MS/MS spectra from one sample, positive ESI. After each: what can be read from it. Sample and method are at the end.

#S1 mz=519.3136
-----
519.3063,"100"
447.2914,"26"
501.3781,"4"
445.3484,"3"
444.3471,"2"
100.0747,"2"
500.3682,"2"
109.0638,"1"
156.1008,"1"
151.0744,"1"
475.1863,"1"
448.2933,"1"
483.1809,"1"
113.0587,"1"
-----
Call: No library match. Formula: undetermined. Fragments with one fitting formula: 156.1008 C8H14NO2+, 100.0747 C5H10NO+. It comes off at 7.2 min.

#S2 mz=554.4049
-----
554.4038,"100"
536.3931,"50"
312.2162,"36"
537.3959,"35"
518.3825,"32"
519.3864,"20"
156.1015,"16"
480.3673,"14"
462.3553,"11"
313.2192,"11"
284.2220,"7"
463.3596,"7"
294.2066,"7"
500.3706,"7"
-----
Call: C31H56NO7+; most likely C31H55NO7 as [M+H]+. No structure assigned. It comes off at 7.2 min.
Peaks:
156.1015: C8H14NO2+
312.2162: C17H30NO4+
462.3553: C28H48NO4+
463.3596: C25H51O7+
480.3673: C28H50NO5+
500.3706: C31H50NO4+
518.3825: C31H52NO5+
536.3931: C31H54NO6+
554.4038: C31H56NO7+ (precursor)

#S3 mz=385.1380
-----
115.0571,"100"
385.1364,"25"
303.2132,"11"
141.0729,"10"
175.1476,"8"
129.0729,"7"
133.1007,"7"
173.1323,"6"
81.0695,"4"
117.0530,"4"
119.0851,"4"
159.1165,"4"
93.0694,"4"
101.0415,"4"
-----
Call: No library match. Formula: undetermined. Fragments with one fitting formula: 173.1323 C13H17+, 133.1007 C10H13+. It comes off at 7.2 min.

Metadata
Source given for the study: environmental samples
MS platform: LTQ Orbitrap Elite
Study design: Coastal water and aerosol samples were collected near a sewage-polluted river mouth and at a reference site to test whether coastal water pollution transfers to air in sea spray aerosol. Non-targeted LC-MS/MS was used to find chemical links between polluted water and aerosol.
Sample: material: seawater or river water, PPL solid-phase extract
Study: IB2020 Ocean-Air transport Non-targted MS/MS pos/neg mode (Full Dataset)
